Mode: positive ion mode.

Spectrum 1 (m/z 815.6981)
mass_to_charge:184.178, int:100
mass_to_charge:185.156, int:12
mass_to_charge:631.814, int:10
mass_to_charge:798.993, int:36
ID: Tentative composition C47H96N2O6P+. A better scan would help confirm this. Some main peaks are unassigned, so the spectrum may be mixed. It comes off at 64.4 min.

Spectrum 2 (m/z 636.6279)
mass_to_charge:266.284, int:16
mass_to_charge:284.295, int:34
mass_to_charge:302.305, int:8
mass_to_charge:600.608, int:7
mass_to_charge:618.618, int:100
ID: Tentatively the lipid Cer 41:1;O2 (C41H81NO3, [M+H]+). It comes off at 64.0 min.
Peak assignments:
  266.284 C18H36N+
  284.295 C18H38NO+
  302.305 C18H40NO2+
  600.608 C41H78NO+ (2 H2O lost)
  618.618 C41H80NO2+ (H2O lost)

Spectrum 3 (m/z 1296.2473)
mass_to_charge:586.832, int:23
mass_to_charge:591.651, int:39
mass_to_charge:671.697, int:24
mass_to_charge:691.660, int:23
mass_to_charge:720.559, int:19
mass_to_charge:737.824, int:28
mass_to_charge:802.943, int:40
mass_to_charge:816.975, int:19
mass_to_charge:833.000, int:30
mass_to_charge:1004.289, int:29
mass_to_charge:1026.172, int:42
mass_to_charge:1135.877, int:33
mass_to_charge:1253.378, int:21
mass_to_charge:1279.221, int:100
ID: Tentative composition C84H163N2O6+. Another ion of the same compound would help confirm this. Some main peaks are unassigned, so the spectrum may be mixed. It comes off at 64.3 min.

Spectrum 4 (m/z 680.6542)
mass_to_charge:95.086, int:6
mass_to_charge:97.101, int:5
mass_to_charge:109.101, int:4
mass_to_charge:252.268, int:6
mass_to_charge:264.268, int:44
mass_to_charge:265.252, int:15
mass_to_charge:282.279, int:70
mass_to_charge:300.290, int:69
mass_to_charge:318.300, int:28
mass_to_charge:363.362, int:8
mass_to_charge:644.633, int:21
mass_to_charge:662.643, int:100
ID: Tentatively the lipid Cer 43:1;O3 (C43H85NO4, [M+H]+). It comes off at 64.2 min.
Peak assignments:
  95.086 C7H11+
  97.101 C7H13+
  109.101 C8H13+
  252.268 C17H34N+
  264.268 C18H34N+
  265.252 C18H33O+
  282.279 C18H36NO+
  300.290 C18H38NO2+
  318.300 C18H40NO3+
  363.362 C25H47O+
  644.633 C43H82NO2+ (2 H2O lost)
  662.643 C43H84NO3+ (H2O lost)

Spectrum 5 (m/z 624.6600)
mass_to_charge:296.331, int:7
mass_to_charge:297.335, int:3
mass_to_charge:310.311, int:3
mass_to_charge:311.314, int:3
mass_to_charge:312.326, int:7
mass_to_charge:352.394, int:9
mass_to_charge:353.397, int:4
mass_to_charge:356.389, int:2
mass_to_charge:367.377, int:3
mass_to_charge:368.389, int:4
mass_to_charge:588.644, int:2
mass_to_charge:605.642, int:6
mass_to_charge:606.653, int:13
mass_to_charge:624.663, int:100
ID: Ion C41H86NO2+, likely [M+H]+ of C41H85NO2; structure open. It comes off at 64.2 min.
Peak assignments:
  296.331 C20H42N+
  310.311 C20H40NO+
  312.326 C20H42NO+
  352.394 C24H50N+
  356.389 C23H50NO+
  368.389 C24H50NO+
  588.644 C41H82N+ (2 H2O lost)
  606.653 C41H84NO+ (H2O lost)
  624.663 precursor

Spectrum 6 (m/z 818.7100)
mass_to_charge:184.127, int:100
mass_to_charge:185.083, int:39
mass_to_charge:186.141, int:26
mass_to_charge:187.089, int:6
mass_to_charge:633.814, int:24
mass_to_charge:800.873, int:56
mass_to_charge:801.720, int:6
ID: Tentative composition C46H97N3O6P+. A better scan would help confirm this. It comes off at 64.0 min.

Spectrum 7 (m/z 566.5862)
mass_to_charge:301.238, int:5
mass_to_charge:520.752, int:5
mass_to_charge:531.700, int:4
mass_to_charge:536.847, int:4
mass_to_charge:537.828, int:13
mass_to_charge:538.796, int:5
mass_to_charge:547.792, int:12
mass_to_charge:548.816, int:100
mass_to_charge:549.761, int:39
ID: Composition C37H76NO2+; not identified further. A better scan would help confirm this. It comes off at 64.1 min.

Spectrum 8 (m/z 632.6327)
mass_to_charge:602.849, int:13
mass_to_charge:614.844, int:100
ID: Composition C42H82NO2+; not identified further. A better scan would help confirm this. Some main peaks are unassigned, so the spectrum may be mixed. It comes off at 64.0 min.

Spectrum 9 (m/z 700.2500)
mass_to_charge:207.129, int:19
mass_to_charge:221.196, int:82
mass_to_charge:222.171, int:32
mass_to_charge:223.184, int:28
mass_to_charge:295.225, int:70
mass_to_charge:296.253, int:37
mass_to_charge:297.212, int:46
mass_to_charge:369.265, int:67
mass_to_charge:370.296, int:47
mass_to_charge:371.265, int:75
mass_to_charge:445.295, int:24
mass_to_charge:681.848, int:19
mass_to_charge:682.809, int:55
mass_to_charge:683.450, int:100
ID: Reads as siloxane background ion. A better scan would help confirm this. It comes off at 64.1 min.

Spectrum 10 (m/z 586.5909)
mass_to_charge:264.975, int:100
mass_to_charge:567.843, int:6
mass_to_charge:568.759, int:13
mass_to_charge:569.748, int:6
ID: Tentative composition C40H76NO+. Another ion of the same compound would help confirm this. It comes off at 64.3 min.

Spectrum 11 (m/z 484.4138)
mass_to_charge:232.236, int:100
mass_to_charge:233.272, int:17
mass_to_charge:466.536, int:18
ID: Tentative composition C32H54NO2+. A better scan would help confirm this. It comes off at 64.0 min.

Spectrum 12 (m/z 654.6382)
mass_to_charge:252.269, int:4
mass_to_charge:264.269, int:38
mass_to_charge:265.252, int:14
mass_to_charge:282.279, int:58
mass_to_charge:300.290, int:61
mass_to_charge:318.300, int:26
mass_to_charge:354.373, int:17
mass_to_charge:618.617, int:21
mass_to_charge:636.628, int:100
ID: Likely the lipid Cer 41:0;O3 (C41H83NO4, [M+H]+). It comes off at 64.2 min.
Peak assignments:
  252.269 C17H34N+
  264.269 C18H34N+
  265.252 C18H33O+
  282.279 C18H36NO+
  300.290 C18H38NO2+
  318.300 C18H40NO3+
  354.373 C23H48NO+
  618.617 C41H80NO2+ (2 H2O lost)
  636.628 C41H82NO3+ (H2O lost)

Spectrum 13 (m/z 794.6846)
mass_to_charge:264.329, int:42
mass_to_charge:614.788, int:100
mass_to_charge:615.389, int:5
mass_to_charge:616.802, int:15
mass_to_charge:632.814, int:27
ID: Composition C48H92NO7+; not identified further. A better scan would help confirm this. Some main peaks are unassigned, so the spectrum may be mixed. It comes off at 64.0 min.

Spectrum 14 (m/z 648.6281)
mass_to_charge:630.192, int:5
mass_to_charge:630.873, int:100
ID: Composition C42H82NO3+; not identified further. A better scan would help confirm this. Some main peaks are unassigned, so the spectrum may be mixed. It comes off at 64.2 min.

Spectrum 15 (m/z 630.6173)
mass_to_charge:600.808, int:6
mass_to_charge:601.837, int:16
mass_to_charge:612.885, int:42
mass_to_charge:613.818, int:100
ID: Composition C42H80NO2+; not identified further. A better scan would help confirm this. Some main peaks are unassigned, so the spectrum may be mixed. It comes off at 64.2 min.

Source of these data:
Organism: Homo sapiens
Acquired on: LTQ Orbitrap Velos
Study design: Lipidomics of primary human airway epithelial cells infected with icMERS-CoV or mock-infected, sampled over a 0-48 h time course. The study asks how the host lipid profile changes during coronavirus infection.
Sample metadata: material: primary human airway epithelial cells; treatment: mock infection; time: 24 h; method: lipidomics LC-MS/MS positive mode, HSS T3 column, LTQ Orbitrap Velos
Study: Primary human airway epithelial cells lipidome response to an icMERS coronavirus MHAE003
